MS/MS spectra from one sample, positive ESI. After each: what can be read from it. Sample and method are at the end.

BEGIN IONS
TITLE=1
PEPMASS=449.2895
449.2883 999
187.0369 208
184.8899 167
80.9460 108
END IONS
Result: Best ion formula, uncertain: C24H42NaO6+. Another ion of the same compound would help confirm this. Eluted at 9.8 min.

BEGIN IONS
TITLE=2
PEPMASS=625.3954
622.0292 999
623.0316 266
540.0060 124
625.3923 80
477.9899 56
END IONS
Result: Best ion formula, uncertain: C32H58NaO10+. Another ion of the same compound would help confirm this. Some main peaks are unassigned, so the spectrum may be mixed. Eluted at 9.9 min.

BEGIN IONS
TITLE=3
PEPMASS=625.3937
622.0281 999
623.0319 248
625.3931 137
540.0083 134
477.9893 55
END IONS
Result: Best ion formula, uncertain: C32H58NaO10+. Another ion of the same compound would help confirm this. Some main peaks are unassigned, so the spectrum may be mixed. Eluted at 10.1 min.

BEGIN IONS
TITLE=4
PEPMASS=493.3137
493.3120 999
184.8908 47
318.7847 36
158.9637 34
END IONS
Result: The ion is C26H46NaO7+. Another ion of the same compound would help confirm this. Eluted at 10.3 min.

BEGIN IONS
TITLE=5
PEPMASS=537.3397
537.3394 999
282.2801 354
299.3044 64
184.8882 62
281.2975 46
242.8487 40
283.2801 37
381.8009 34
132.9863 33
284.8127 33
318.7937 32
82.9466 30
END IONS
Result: Best ion formula, uncertain: C28H50NaO8+. Another ion of the same compound would help confirm this. Eluted at 10.1 min.

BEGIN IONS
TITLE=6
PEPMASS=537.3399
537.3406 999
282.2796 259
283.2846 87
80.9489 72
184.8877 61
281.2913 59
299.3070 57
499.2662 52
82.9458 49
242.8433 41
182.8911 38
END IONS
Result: Best ion formula, uncertain: C28H50NaO8+. Another ion of the same compound would help confirm this. Eluted at 9.8 min.

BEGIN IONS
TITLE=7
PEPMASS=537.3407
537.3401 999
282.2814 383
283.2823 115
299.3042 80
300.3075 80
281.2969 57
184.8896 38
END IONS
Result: The ion is C28H50NaO8+. Another ion of the same compound would help confirm this. Eluted at 10.0 min.

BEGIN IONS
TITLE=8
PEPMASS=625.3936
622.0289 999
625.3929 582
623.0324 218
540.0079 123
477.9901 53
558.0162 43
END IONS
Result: The ion is C32H58NaO10+. Another ion of the same compound would help confirm this. Some main peaks are unassigned, so the spectrum may be mixed. Eluted at 6.6 min.

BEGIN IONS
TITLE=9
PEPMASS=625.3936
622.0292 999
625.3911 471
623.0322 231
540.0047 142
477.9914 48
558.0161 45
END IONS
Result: The ion is C32H58NaO10+. Another ion of the same compound would help confirm this. Some main peaks are unassigned, so the spectrum may be mixed. Eluted at 10.8 min.

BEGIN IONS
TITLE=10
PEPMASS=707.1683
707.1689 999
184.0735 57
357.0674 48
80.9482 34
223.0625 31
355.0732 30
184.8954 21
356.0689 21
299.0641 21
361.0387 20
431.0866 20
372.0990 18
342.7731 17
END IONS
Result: Reads as siloxane background ion. A better scan would help confirm this. Estimated probability 0.93. Eluted at 9.3 min.

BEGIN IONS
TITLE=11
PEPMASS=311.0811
156.0766 999 C6H10N3O2+
156.0113 391 C6H6NO2S+
108.0444 352 C6H6NO+
92.0493 186 C6H6N+
311.0815 174 C12H15N4O4S+ (precursor)
245.1027 114 C12H13N4O2+ loss of H2O2S
154.0610 102 C6H8N3O2+
173.0580 98
218.0227 84 C6H8N3O4S+ loss of C6H7N
157.0798 67
155.0691 65 C8H11O3+
230.0807 50
127.0501 43 C5H7N2O2+
END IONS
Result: [M+H]+ of C12H14N4O4S, probably Sulfadimethoxine, COc1cc(NS(=O)(=O)c2ccc(N)cc2)nc(OC)n1. Class: Benzene and substituted derivatives. Estimated probability 0.79. Eluted at 3.8 min.
Ranked candidates for C12H14N4O4S [M+H]+: Sulfadimethoxine, COc1cc(NS(=O)(=O)c2ccc(N)cc2)nc(OC)n1 79% | sulphamoprine, COc1cc(OC)nc(NS(=O)(=O)c2ccc(N)cc2)n1 9% | Sulfadoxine, COc1ncnc(NS(=O)(=O)c2ccc(N)cc2)c1OC 5% | something else 7%

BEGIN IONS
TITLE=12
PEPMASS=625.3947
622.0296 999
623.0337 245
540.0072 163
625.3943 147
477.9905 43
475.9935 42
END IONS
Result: Best ion formula, uncertain: C32H58NaO10+. Another ion of the same compound would help confirm this. Some main peaks are unassigned, so the spectrum may be mixed. Eluted at 10.3 min.

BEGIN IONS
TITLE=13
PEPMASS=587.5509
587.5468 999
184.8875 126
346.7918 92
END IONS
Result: The ion is C36H72N2NaO2+. Another ion of the same compound would help confirm this. Eluted at 9.2 min.

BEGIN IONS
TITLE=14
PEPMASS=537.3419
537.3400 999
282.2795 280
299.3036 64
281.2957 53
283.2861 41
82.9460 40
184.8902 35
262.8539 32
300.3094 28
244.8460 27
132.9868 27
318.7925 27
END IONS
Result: Best ion formula, uncertain: C28H50NaO8+. Another ion of the same compound would help confirm this. Eluted at 10.1 min.

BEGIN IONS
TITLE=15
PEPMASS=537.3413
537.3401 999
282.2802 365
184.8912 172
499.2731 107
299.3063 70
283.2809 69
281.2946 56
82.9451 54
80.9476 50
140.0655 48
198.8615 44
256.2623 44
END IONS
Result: The ion is C28H50NaO8+. Another ion of the same compound would help confirm this. Eluted at 9.9 min.

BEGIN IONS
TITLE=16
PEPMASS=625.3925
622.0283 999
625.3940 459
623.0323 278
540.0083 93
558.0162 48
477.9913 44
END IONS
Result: The ion is C32H58NaO10+. Another ion of the same compound would help confirm this. Some main peaks are unassigned, so the spectrum may be mixed. Eluted at 10.7 min.

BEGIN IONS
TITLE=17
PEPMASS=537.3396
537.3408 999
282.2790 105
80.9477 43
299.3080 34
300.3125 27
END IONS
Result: Best ion formula, uncertain: C28H50NaO8+. Another ion of the same compound would help confirm this. Eluted at 10.7 min.

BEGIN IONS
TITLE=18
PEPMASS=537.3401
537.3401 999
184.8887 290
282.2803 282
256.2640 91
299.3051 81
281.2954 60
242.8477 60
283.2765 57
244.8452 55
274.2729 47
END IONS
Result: The ion is C28H50NaO8+. Another ion of the same compound would help confirm this. Eluted at 9.5 min.

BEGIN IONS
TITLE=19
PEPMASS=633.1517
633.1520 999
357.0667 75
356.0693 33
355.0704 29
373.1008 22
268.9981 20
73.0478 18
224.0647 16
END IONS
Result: Reads as siloxane background ion. Estimated probability 0.95. Eluted at 8.8 min.

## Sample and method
MS platform: maXis
Preparation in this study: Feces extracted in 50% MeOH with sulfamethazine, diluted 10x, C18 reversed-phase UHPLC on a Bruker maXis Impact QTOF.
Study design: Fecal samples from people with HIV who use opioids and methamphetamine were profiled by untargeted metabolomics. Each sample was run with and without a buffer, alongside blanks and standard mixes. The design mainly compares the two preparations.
Run details: run type: standard; method: C18 RP-UHPLC, Bruker maXis Impact; material: standard mix
Title: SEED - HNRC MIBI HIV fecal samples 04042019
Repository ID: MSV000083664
